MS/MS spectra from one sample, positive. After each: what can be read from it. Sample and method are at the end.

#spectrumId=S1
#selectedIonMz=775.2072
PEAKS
81.0341 : 3%
151.0390 : 52% [C8H7O3+]
168.0053 : 5%
169.0497 : 3%
183.0288 : 6% [C8H7O5+]
186.0158 : 2%
286.0468 : 20% [C15H10O6+•]
295.0808 : 3%
301.0703 : 100% [C16H13O6+]
302.0740 : 4%
313.0908 : 2%
Annotation: Ion formula probably C36H39O19+. Energy setting: 27.5.

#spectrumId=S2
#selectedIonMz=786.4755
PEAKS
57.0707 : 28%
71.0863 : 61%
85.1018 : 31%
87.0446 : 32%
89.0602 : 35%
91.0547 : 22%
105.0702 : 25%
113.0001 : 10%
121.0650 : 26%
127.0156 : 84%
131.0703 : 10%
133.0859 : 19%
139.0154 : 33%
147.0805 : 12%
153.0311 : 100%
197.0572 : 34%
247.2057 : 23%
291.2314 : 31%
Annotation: By mass alone: 133.0859 C6H13O3+, 131.0703 C6H11O3+, 121.0650 C8H9O+, 105.0702 C8H9+, 91.0547 C7H7+, 89.0602 C4H9O2+, 87.0446 C4H7O2+, 85.1018 C6H13+. Often a marker: 133.0859 (polyethylene glycol unit), 91.0547 (benzyl or tropylium), 89.0602 (polyethylene glycol unit); isomers are possible. Energy setting: 27.5.

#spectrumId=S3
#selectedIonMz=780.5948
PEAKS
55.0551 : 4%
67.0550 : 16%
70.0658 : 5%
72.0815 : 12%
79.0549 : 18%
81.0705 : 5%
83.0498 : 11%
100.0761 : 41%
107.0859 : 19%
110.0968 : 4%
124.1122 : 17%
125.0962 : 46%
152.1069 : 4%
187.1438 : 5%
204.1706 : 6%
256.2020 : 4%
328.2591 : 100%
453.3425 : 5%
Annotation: By mass alone: 125.0962 C8H13O+, 124.1122 C8H14N+, 107.0859 C8H11+, 100.0761 C5H10NO+, 83.0498 C5H7O+, 81.0705 C6H9+, 79.0549 C6H7+. Energy setting: 27.5.

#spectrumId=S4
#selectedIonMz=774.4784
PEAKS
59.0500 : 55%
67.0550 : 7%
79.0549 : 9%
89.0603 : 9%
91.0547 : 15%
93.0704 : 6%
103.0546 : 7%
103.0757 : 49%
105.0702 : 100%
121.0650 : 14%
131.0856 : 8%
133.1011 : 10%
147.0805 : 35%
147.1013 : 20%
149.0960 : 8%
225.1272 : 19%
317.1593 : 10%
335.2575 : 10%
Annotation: By mass alone: 149.0960 C10H13O+, 133.1011 C10H13+, 131.0856 C10H11+, 121.0650 C8H9O+, 105.0702 C8H9+, 103.0757 C5H11O2+, 103.0546 C8H7+, 93.0704 C7H9+, 91.0547 C7H7+, 89.0603 C4H9O2+, 79.0549 C6H7+. Often a marker: 91.0547 (benzyl or tropylium); isomers are possible. Energy setting: 27.5.

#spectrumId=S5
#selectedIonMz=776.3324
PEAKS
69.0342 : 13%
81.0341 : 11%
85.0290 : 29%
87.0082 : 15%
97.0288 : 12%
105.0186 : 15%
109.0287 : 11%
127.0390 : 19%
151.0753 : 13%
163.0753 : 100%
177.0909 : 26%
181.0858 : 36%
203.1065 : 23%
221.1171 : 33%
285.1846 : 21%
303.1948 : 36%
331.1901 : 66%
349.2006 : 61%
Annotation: By mass alone: 127.0390 C6H7O3+, 109.0287 C6H5O2+, 105.0186 C3H5O4+, 97.0288 C5H5O2+, 87.0082 C3H3O3+, 85.0290 C4H5O2+, 81.0341 C5H5O+. Energy setting: 27.5.

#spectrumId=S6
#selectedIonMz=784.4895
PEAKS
73.0291 : 2%
73.0656 : 2%
87.0447 : 19% [C4H7O2+]
89.0603 : 100% [C4H9O2+]
107.0706 : 2%
117.0912 : 2%
131.0704 : 5% [C6H11O3+]
133.0860 : 59% [C6H13O3+]
175.0968 : 4% [C8H15O4+]
177.1121 : 20% [C8H17O4+]
221.1387 : 3%
Annotation: Likely HO-PEG17-OH, OCCOCCOCCOCCOCCOCCOCCOCCOCCOCCOCCOCCOCCOCCOCCOCCOCCO (C34H70O18, [M+NH4]+). Class: Organooxygen compounds. Energy setting: 27.5.
Chance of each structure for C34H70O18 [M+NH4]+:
  HO-PEG17-OH, OCCOCCOCCOCCOCCOCCOCCOCCOCCOCCOCCOCCOCCOCCOCCOCCOCCO: 87%
  not listed: 13%

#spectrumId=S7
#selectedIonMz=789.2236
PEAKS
79.0550 : 2%
81.0342 : 2%
85.0291 : 3%
139.0753 : 2%
155.0701 : 2%
163.0390 : 10% [C9H7O3+]
164.0428 : 2%
165.0547 : 37% [C9H9O3+]
168.0055 : 3%
183.0291 : 5% [C8H7O5+]
186.0161 : 2%
286.0471 : 18% [C15H10O6+•]
301.0706 : 100% [C16H13O6+]
302.0739 : 4%
309.0975 : 2%
463.1236 : 10% [C22H23O11+]
Annotation: C37H41O19+; most likely C37H40O19 as [M+H]+. No structure assigned. Energy setting: 27.5.

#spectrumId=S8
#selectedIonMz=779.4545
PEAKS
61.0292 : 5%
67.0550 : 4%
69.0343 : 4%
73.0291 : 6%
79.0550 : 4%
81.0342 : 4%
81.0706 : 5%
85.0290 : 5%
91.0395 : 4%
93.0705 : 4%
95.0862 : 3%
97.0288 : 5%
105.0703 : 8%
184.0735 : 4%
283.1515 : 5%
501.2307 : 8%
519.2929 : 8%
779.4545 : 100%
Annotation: By mass alone: 105.0703 C8H9+, 97.0288 C5H5O2+, 95.0862 C7H11+, 93.0705 C7H9+, 91.0395 C3H7O3+, 85.0290 C4H5O2+, 81.0706 C6H9+. Energy setting: 27.5.

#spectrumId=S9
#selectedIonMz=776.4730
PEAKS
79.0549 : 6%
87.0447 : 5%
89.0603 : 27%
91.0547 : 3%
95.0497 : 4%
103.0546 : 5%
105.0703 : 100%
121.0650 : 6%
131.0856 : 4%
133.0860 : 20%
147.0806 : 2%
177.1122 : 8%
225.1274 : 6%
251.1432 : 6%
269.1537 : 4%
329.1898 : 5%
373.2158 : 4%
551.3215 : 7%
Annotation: By mass alone: 133.0860 C6H13O3+, 121.0650 C8H9O+, 105.0703 C8H9+, 89.0603 C4H9O2+, 79.0549 C6H7+. Often a marker: 133.0860 (polyethylene glycol unit), 89.0603 (polyethylene glycol unit); isomers are possible. Energy setting: 27.5.

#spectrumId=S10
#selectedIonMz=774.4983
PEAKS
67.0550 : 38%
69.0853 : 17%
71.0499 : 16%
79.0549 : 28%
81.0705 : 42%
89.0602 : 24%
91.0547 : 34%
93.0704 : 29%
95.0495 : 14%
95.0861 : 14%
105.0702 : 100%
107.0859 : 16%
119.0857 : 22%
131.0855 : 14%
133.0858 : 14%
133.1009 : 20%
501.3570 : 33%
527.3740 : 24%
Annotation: By mass alone: 133.1009 C10H13+, 133.0858 C6H13O3+, 131.0855 C10H11+, 119.0857 C9H11+, 107.0859 C8H11+, 105.0702 C8H9+, 95.0861 C7H11+, 95.0495 C6H7O+, 93.0704 C7H9+, 91.0547 C7H7+, 89.0602 C4H9O2+, 81.0705 C6H9+, 79.0549 C6H7+. Often a marker: 91.0547 (benzyl or tropylium), 89.0602 (polyethylene glycol unit); isomers are possible. Energy setting: 27.5.

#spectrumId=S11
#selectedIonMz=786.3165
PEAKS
57.0343 : 2%
71.0499 : 9% [C4H7O+]
81.0342 : 3%
83.0498 : 2%
85.0290 : 17% [C4H5O2+]
97.0289 : 4%
103.0546 : 17% [C8H7+]
109.0288 : 2%
129.0547 : 3%
131.0492 : 100% [C9H7O+]
149.0597 : 9% [C9H9O2+]
233.0805 : 2%
259.0963 : 4%
270.0521 : 2%
275.0912 : 4%
277.1068 : 4%
285.0755 : 6% [C16H13O5+]
293.1016 : 18% [C15H17O6+]
Annotation: Ion formula probably C36H52NO18+. Energy setting: 27.5.

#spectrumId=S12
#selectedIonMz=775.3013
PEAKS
69.0343 : 9% [C4H5O+]
81.0342 : 5% [C5H5O+]
85.0290 : 11% [C4H5O2+]
97.0289 : 6% [C5H5O2+]
109.0288 : 5% [C6H5O2+]
127.0389 : 5% [C6H7O3+]
151.0390 : 15% [C8H7O3+]
193.0499 : 4%
205.0497 : 5% [C11H9O4+]
233.0807 : 11% [C13H13O4+]
286.0471 : 5%
301.0705 : 27% [C16H13O6+]
329.1745 : 20% [C20H25O4+]
347.1853 : 31% [C20H27O5+]
365.1957 : 9% [C20H29O6+]
509.2381 : 100% [C26H37O10+]
510.2417 : 8%
527.2486 : 17% [C26H39O11+]
Annotation: C35H51O19+; most likely C35H50O19 as [M+H]+. No structure assigned. Energy setting: 27.5.

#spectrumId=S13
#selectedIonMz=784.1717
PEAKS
85.0290 : 4%
95.0132 : 2%
113.0234 : 3%
140.0343 : 12%
168.0292 : 60% [C7H6NO4+]
169.0132 : 100% [C7H5O5+]
170.0164 : 2%
286.0704 : 4% [C15H12NO5+]
287.0546 : 8% [C15H11O6+]
304.0812 : 21% [C15H14NO6+]
305.0652 : 50% [C15H13O7+]
Annotation: Ion formula probably C36H34NO19+. Energy setting: 27.5.

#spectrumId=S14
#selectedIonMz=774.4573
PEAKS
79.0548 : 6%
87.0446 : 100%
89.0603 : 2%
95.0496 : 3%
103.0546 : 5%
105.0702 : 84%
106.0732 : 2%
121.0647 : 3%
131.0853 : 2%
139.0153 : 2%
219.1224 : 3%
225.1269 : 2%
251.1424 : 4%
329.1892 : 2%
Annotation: By mass alone: 105.0702 C8H9+, 103.0546 C8H7+, 87.0446 C4H7O2+, 79.0548 C6H7+. Energy setting: 27.5.

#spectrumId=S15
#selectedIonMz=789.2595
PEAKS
91.0547 : 67% [C7H7+]
105.0702 : 39% [C8H9+]
115.0545 : 11% [C9H7+]
117.0700 : 12% [C9H9+]
119.0493 : 50% [C8H7O+]
133.0647 : 9% [C9H9O+]
145.0648 : 16% [C10H9O+]
147.0439 : 41% [C9H7O2+]
161.0597 : 9% [C10H9O2+]
175.0389 : 66% [C10H7O3+]
189.0545 : 11% [C11H9O3+]
207.0650 : 100% [C11H11O4+]
217.0493 : 22% [C12H9O4+]
219.0648 : 11% [C12H11O4+]
231.0648 : 7% [C13H11O4+]
249.0755 : 57% [C13H13O5+]
295.0965 : 7% [C18H15O4+]
325.1067 : 17% [C19H17O5+]
Annotation: Ion formula probably C38H45O18+. Energy setting: 27.5.

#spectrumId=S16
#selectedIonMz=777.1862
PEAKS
81.0341 : 3%
107.0495 : 4% [C7H7O+]
135.0443 : 2%
151.0390 : 60% [C8H7O3+]
169.0131 : 24% [C7H5O5+]
169.0495 : 3%
295.0812 : 5% [C14H15O7+]
303.0496 : 100% [C15H11O7+]
304.0529 : 3%
313.0913 : 4% [C14H17O8+]
615.1339 : 5% [C29H27O15+]
Annotation: C35H37O20+; most likely C35H36O20 as [M+H]+. No structure assigned. Energy setting: 27.5.

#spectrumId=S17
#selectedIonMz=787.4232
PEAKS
81.0705 : 3% [C6H9+]
93.0701 : 2%
95.0860 : 5% [C7H11+]
107.0858 : 2%
109.1014 : 2%
121.1015 : 3%
135.1166 : 2%
155.0315 : 3%
163.0000 : 2%
173.0421 : 72% [C5H10NaO5+]
181.0107 : 2%
189.1635 : 2%
199.0214 : 10% [C6H8NaO6+]
201.1641 : 2%
217.0316 : 6% [C6H10NaO7+]
331.0632 : 77% [C11H16NaO10+]
349.0723 : 3% [C20H13O6+]
787.4230 : 100% [C41H64NaO13+ precursor]
Annotation: Likely Momordin Ic, CC1(C)CCC2(C(=O)O)CCC3(C)C(=CCC4C5(C)CCC(OC6OC(C(=O)O)C(O)C(OC7OCC(O)C(O)C7O)C6O)C(C)(C)C5CCC43C)C2C1 or a close isomer (C41H64O13, [M+Na]+). Class: Prenol lipids. Energy setting: 27.5.
Chance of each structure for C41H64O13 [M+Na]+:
  Momordin Ic, CC1(C)CCC2(C(=O)O)CCC3(C)C(=CCC4C5(C)CCC(OC6OC(C(=O)O)C(O)C(OC7OCC(O)C(O)C7O)C6O)C(C)(C)C5CCC43C)C2C1: 48%
  Narcissiflorine, CC1(C)CCC2(C(=O)O)CCC3(C)C(=CCC4C5(C)CCC(OC6OC(C(=O)O)C(OC7OC(CO)C(O)C7O)C(O)C6O)C(C)(C)C5CCC43C)C2C1: 26%
  not listed: 26%

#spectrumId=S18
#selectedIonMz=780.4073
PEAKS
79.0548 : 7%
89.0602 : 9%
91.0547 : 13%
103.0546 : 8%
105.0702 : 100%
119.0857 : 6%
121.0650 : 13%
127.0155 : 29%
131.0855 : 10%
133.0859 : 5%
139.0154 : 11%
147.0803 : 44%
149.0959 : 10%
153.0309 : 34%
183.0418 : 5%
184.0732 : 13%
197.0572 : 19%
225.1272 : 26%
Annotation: By mass alone: 149.0959 C10H13O+, 133.0859 C6H13O3+, 131.0855 C10H11+, 121.0650 C8H9O+, 119.0857 C9H11+, 105.0702 C8H9+, 103.0546 C8H7+, 91.0547 C7H7+, 89.0602 C4H9O2+, 79.0548 C6H7+. Energy setting: 27.5.

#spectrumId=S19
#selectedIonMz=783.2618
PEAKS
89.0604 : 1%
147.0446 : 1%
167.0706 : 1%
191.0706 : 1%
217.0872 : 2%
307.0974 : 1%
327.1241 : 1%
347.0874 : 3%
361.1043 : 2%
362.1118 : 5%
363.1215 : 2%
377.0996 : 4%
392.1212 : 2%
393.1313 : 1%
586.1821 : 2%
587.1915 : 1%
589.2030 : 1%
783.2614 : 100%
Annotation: By mass alone: 167.0706 C9H11O3+, 89.0604 C4H9O2+. Often a marker: 89.0604 (polyethylene glycol unit); isomers are possible. Energy setting: 27.5.

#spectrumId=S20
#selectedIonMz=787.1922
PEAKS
69.0342 : 7% [C4H5O+]
81.0341 : 8% [C5H5O+]
85.0290 : 9% [C4H5O2+]
97.0288 : 5% [C5H5O2+]
109.0287 : 8% [C6H5O2+]
127.0391 : 8% [C6H7O3+]
135.0441 : 5% [C8H7O2+]
163.0390 : 5% [C9H7O3+]
191.0336 : 6% [C10H7O4+]
219.0286 : 100% [C11H7O5+]
229.0496 : 5% [C13H9O4+]
243.0291 : 4% [C13H7O5+]
257.0439 : 5% [C14H9O5+]
285.0394 : 4% [C15H9O6+]
289.0338 : 4% [C14H9O7+]
313.0345 : 4%
423.0919 : 11% [C19H19O11+]
583.1290 : 8% [C25H27O16+]
Annotation: Ion formula probably C33H39O22+. Energy setting: 27.5.

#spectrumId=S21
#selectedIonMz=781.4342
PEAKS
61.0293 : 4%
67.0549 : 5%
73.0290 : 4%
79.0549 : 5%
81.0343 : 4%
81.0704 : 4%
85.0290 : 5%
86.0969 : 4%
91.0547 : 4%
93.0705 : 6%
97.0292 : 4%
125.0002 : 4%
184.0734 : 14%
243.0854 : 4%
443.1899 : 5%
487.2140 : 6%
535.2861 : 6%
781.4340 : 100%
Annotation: By mass alone: 93.0705 C7H9+, 91.0547 C7H7+, 86.0969 C5H12N+, 85.0290 C4H5O2+, 81.0704 C6H9+, 79.0549 C6H7+, 73.0290 C3H5O2+, 67.0549 C5H7+. Often a marker: 91.0547 (benzyl or tropylium); isomers are possible. Energy setting: 27.5.

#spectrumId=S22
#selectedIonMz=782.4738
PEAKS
87.0446 : 100% [C4H7O2+]
89.0602 : 25% [C4H9O2+]
131.0702 : 4% [C6H11O3+]
133.0859 : 15% [C6H13O3+]
177.1121 : 6% [C8H17O4+]
219.1225 : 4%
Annotation: Ion formula probably C34H72NO18+. Energy setting: 27.5.
Chance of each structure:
  CC(=O)OCCOCCOCCOCCOCCOCCOCCOCCOCCOCCOCCOCCOCCOCCOCCOCCO as [M+NH4]+: 46%
  NOCCOCCOCCOCCOCCOCCOCCOCCOCCOCCOCCOCCOCCOCCOCCOCCOCCO as [M+H]+: 4%
  not listed: 50%

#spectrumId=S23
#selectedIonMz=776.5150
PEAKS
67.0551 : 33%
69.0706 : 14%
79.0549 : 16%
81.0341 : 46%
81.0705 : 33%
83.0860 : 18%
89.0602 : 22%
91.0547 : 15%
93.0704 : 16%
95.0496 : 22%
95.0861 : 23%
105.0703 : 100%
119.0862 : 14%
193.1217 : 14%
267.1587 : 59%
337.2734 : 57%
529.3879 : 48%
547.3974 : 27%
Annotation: By mass alone: 119.0862 C9H11+, 105.0703 C8H9+, 95.0861 C7H11+, 95.0496 C6H7O+, 93.0704 C7H9+, 91.0547 C7H7+, 89.0602 C4H9O2+, 83.0860 C6H11+, 81.0705 C6H9+, 81.0341 C5H5O+, 79.0549 C6H7+. Often a marker: 91.0547 (benzyl or tropylium), 89.0602 (polyethylene glycol unit); isomers are possible. Energy setting: 27.5.

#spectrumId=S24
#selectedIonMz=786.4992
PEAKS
55.0551 : 13% [C4H7+]
57.0344 : 15% [C3H5O+]
67.0550 : 84% [C5H7+]
69.0707 : 14% [C5H9+]
79.0548 : 40% [C6H7+]
81.0705 : 47% [C6H9+]
91.0547 : 26% [C7H7+]
93.0704 : 37% [C7H9+]
95.0860 : 31% [C7H11+]
105.0702 : 100% [C8H9+]
107.0861 : 19% [C8H11+]
109.1015 : 55% [C8H13+]
121.1013 : 15% [C9H13+]
229.1432 : 57% [C12H21O4+]
261.2214 : 14% [C18H29O+]
297.1693 : 20% [C16H25O5+]
335.2581 : 64% [C21H35O3+]
489.3562 : 29%
Annotation: Ion formula probably C41H72NO13+. Energy setting: 27.5.

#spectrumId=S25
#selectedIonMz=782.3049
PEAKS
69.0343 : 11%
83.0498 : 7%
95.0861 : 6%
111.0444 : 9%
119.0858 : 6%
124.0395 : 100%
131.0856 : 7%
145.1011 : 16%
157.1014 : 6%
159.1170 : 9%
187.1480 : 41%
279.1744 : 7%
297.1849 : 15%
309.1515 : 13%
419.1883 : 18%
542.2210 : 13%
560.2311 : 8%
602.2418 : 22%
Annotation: Losses from the precursor: C6H12O6 to 602.2418. By mass alone: 159.1170 C12H15+, 157.1014 C12H13+, 145.1011 C11H13+, 131.0856 C10H11+, 124.0395 C6H6NO2+, 119.0858 C9H11+, 111.0444 C6H7O2+, 95.0861 C7H11+, 83.0498 C5H7O+. Energy setting: 27.5.

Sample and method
Study organism: Scutellaria barbata
Instrument: Q Exactive
Dataset: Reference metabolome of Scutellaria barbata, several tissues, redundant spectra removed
